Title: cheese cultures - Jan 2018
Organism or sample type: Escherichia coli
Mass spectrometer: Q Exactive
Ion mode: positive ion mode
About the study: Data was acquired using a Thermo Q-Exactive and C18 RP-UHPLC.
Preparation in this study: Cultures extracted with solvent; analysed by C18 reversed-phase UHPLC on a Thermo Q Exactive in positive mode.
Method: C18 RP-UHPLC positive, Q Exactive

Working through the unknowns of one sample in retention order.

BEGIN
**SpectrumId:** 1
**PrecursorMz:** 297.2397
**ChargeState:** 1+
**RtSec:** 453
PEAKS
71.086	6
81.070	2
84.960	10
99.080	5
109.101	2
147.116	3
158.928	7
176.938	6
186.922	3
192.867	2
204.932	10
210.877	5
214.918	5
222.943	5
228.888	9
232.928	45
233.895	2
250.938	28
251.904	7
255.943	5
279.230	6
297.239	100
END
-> Reads as inorganic or metal-containing ion. Estimated probability 0.80.

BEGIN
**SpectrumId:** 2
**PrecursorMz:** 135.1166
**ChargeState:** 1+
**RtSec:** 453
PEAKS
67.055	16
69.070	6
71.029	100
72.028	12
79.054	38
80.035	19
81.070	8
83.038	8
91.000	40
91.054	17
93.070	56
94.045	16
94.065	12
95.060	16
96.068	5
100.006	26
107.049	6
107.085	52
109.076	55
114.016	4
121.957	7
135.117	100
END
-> Ion formula C10H15+; adduct and structure open.

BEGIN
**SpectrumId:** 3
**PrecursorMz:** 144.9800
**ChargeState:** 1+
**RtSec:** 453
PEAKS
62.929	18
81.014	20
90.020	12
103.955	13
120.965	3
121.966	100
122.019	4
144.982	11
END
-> Reads as inorganic or metal-containing ion. This scan alone may not settle the call. Estimated probability 0.78.

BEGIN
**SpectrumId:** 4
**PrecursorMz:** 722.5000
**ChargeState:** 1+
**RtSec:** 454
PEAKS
57.070	23 <C4H9+>
71.086	41 <C5H11+>
85.101	5 <C6H13+>
87.044	21 <C4H7O2+>
89.060	100 <C4H9O2+>
121.065	9 <C8H9O+>
131.070	5 <C6H11O3+>
133.086	58 <C6H13O3+>
147.081	6 <C10H11O+>
163.111	3
165.091	4
177.112	12 <C8H17O4+>
184.073	10
247.206	14 <C17H27O+>
291.231	21 <C19H31O2+>
END
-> [M+NH4]+ of C37H68O12; a weak lead is CCCCCCCCCc1ccc(OCCOCCOCCOCCOCCOCCOCCOCCOCCOCCOCCO)cc1 or something close to it. Estimated probability 0.52.
Ranked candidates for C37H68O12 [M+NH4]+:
  CCCCCCCCCc1ccc(OCCOCCOCCOCCOCCOCCOCCOCCOCCOCCOCCO)cc1, p=0.37
  CCCCCCC(C)(C)c1ccc(OCCOCCOCCOCCOCCOCCOCCOCCOCCOCCOCCO)cc1, p=0.11
  CCC(C)CCC(CC)c1ccc(OCCOCCOCCOCCOCCOCCOCCOCCOCCOCCOCCO)cc1, p=0.06
  other, p=0.46

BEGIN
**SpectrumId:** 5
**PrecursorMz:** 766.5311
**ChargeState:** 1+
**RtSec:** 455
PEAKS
57.070	15 <C4H9+>
71.086	28 <C5H11+>
85.101	17 <C6H13+>
87.044	25 <C4H7O2+>
89.060	100 <C4H9O2+>
121.065	10 <C8H9O+>
131.070	8 <C6H11O3+>
133.086	60 <C6H13O3+>
147.080	7 <C10H11O+>
165.091	6 <C10H13O2+>
177.112	11 <C8H17O4+>
247.205	19 <C17H27O+>
291.231	21 <C19H31O2+>
END
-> [M+NH4]+ of C39H72O13; a weak lead is CCCCCCCCCc1ccc(OCCOCCOCCOCCOCCOCCOCCOCCOCCOCCOCCOCCO)cc1 or something close to it. Estimated probability 0.53.
Ranked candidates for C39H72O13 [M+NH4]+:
  CCCCCCCCCc1ccc(OCCOCCOCCOCCOCCOCCOCCOCCOCCOCCOCCOCCO)cc1, p=0.34
  CCCCCCC(C)(C)c1ccc(OCCOCCOCCOCCOCCOCCOCCOCCOCCOCCOCCOCCO)cc1, p=0.10
  CCC(C)CCC(CC)c1ccc(OCCOCCOCCOCCOCCOCCOCCOCCOCCOCCOCCOCCO)cc1, p=0.06
  CCCCC(CCCC)c1ccc(OCCOCCOCCOCCOCCOCCOCCOCCOCCOCCOCCOCCO)cc1, p=0.03
  other, p=0.47

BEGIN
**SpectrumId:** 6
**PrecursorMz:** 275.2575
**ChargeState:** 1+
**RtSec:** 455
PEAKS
57.070	100 <C4H9+>
58.078	9
58.961	14
66.926	9
71.082	13
71.086	72 <C5H11+>
85.101	45 <C6H13+>
88.076	16
89.060	12
99.987	58
102.091	13
106.086	17
107.070	13 <C4H11O3+>
117.997	25
211.984	15
214.088	13
END
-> Likely formula C16H34O3 ([M+H]+, ion C16H35O3+). Estimated probability 0.74.
Ranked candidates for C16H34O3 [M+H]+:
  2-(2-dodecoxyethoxy)ethanol, CCCCCCCCCCCCOCCOCCO, p=0.39
  2-[2-(9-methylundecoxy)ethoxy]ethanol, CCC(C)CCCCCCCCOCCOCCO, p=0.05
  2-[2-(7-methylundecoxy)ethoxy]ethanol, CCCCC(C)CCCCCCOCCOCCO, p=0.04
  other, p=0.52

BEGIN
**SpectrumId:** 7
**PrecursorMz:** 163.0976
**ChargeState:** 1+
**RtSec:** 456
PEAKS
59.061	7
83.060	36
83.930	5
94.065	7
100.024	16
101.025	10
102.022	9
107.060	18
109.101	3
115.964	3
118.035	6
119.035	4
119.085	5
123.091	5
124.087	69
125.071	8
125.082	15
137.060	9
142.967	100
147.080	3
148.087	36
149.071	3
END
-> Ion formula probably C8H11N4+. This spectrum alone may not be enough to confirm it.

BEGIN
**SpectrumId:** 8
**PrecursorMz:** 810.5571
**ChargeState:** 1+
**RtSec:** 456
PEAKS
57.070	15 <C4H9+>
71.086	35 <C5H11+>
73.065	3
85.101	21 <C6H13+>
87.044	32 <C4H7O2+>
89.060	100 <C4H9O2+>
121.065	12 <C8H9O+>
131.070	10 <C6H11O3+>
133.086	55 <C6H13O3+>
147.080	8 <C10H11O+>
149.096	4 <C10H13O+>
165.091	5 <C10H13O2+>
175.097	5 <C8H15O4+>
177.112	13 <C8H17O4+>
247.205	17 <C17H27O+>
291.231	17 <C19H31O2+>
END
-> [M+NH4]+ of C41H76O14; a weak lead is CCCCCCCCCc1ccc(OCCOCCOCCOCCOCCOCCOCCOCCOCCOCCOCCOCCOCCO)cc1 or something close to it. Estimated probability 0.52.
Ranked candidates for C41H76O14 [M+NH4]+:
  CCCCCCCCCc1ccc(OCCOCCOCCOCCOCCOCCOCCOCCOCCOCCOCCOCCOCCO)cc1, p=0.23
  CCCCCCC(C)(C)c1ccc(OCCOCCOCCOCCOCCOCCOCCOCCOCCOCCOCCOCCOCCO)cc1, p=0.05
  CCC(C)CCC(CC)c1ccc(OCCOCCOCCOCCOCCOCCOCCOCCOCCOCCOCCOCCOCCO)cc1, p=0.05
  CCCCCC(C)(CC)c1ccc(OCCOCCOCCOCCOCCOCCOCCOCCOCCOCCOCCOCCOCCO)cc1, p=0.03
  other, p=0.64

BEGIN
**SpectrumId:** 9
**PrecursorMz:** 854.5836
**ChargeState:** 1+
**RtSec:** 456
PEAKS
57.070	14 <C4H9+>
71.086	30 <C5H11+>
73.065	4
85.101	20 <C6H13+>
87.044	33 <C4H7O2+>
89.060	100 <C4H9O2+>
121.065	11 <C8H9O+>
131.070	11 <C6H11O3+>
133.086	55 <C6H13O3+>
135.080	3
147.080	9 <C10H11O+>
149.096	5 <C10H13O+>
163.112	4
165.091	4 <C10H13O2+>
175.097	5 <C8H15O4+>
177.112	11 <C8H17O4+>
247.205	15 <C17H27O+>
291.231	14 <C19H31O2+>
END
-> [M+NH4]+ of C43H80O15; a weak lead is CCCCCCCCCc1ccc(OCCOCCOCCOCCOCCOCCOCCOCCOCCOCCOCCOCCOCCOCCO)cc1 or something close to it. Estimated probability 0.52.
Ranked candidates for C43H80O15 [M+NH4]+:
  CCCCCCCCCc1ccc(OCCOCCOCCOCCOCCOCCOCCOCCOCCOCCOCCOCCOCCOCCO)cc1, p=0.33
  CCC(C)CCC(CC)c1ccc(OCCOCCOCCOCCOCCOCCOCCOCCOCCOCCOCCOCCOCCOCCO)cc1, p=0.06
  CCCCCCC(C)(C)c1ccc(OCCOCCOCCOCCOCCOCCOCCOCCOCCOCCOCCOCCOCCOCCO)cc1, p=0.04
  other, p=0.57

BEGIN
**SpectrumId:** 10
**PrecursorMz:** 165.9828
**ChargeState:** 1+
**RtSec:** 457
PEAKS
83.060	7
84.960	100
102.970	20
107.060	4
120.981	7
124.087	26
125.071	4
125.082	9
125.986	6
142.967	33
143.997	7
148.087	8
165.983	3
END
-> Reads as inorganic or metal-containing ion. This scan alone may not settle the call. Estimated probability 0.78.

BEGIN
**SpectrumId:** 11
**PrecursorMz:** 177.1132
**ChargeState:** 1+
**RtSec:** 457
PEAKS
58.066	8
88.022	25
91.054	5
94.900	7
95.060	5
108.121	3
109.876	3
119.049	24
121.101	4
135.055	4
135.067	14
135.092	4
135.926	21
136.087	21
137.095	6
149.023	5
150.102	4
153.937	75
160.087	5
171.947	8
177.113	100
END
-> Ion formula C9H13N4+; adduct and structure open. Another ion of the same compound would help confirm this.

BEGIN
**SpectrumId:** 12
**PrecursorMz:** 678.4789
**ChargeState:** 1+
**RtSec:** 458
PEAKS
57.070	17 <C4H9+>
71.086	40 <C5H11+>
85.101	24 <C6H13+>
87.044	20 <C4H7O2+>
89.060	100 <C4H9O2+>
121.065	16 <C8H9O+>
131.070	5 <C6H11O3+>
133.086	57 <C6H13O3+>
147.080	9 <C10H11O+>
149.095	4
163.112	4
165.091	7 <C10H13O2+>
175.097	3
177.112	14 <C8H17O4+>
184.073	3
247.205	18 <C17H27O+>
291.231	22 <C19H31O2+>
END
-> [M+NH4]+ of C35H64O11; a weak lead is CC(C)CCCCCCc1ccc(OCCOCCOCCOCCOCCOCCOCCOCCOCCOCCO)cc1 or something close to it. Class: Phenol ethers. Estimated probability 0.52.
Ranked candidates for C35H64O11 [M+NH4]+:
  CCCCCCCCCc1ccc(OCCOCCOCCOCCOCCOCCOCCOCCOCCOCCO)cc1, p=0.29
  CCCCCCC(C)(C)c1ccc(OCCOCCOCCOCCOCCOCCOCCOCCOCCOCCO)cc1, p=0.14
  CC(C)C(C)CC(C)(C)c1ccc(OCCOCCOCCOCCOCCOCCOCCOCCOCCOCCO)cc1, p=0.06
  CC(C)CCCCCCc1ccc(OCCOCCOCCOCCOCCOCCOCCOCCOCCOCCO)cc1, p=0.03
  other, p=0.48

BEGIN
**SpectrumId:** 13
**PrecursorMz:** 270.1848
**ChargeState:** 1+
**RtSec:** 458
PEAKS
172.112	7 <C12H14N+ (loss of C6H10O)>
184.110	6
200.143	23 <C14H18N+ (loss of C4H6O)>
214.159	27 <C15H20N+ (loss of C3H4O)>
228.232	31
229.236	7
242.190	100 <C17H24N+ (loss of CO)>
243.193	6
270.185	69 <C18H24NO+ (precursor)>
END
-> Likely formula C18H23NO ([M+H]+, ion C18H24NO+). Estimated probability 0.79.

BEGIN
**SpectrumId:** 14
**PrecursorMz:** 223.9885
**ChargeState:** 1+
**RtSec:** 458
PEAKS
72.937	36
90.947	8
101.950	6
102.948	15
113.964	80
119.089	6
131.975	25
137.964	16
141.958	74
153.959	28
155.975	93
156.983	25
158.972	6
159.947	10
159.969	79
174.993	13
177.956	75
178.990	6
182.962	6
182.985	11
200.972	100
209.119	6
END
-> Reads as inorganic or metal-containing ion. Estimated probability 0.80.

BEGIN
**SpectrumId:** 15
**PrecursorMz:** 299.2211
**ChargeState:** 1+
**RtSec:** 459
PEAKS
57.070	32 <C4H9+>
67.055	11 <C5H7+>
69.070	5 <C5H9+>
71.049	100 <C4H7O+>
71.086	60 <C5H11+>
81.070	36 <C6H9+>
85.101	34 <C6H13+>
95.085	44 <C7H11+>
137.132	8 <C10H17+>
155.143	42 <C10H19O+>
299.221	51 <C17H31O4+ (precursor)>
END
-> Ion formula probably C17H31O4+.
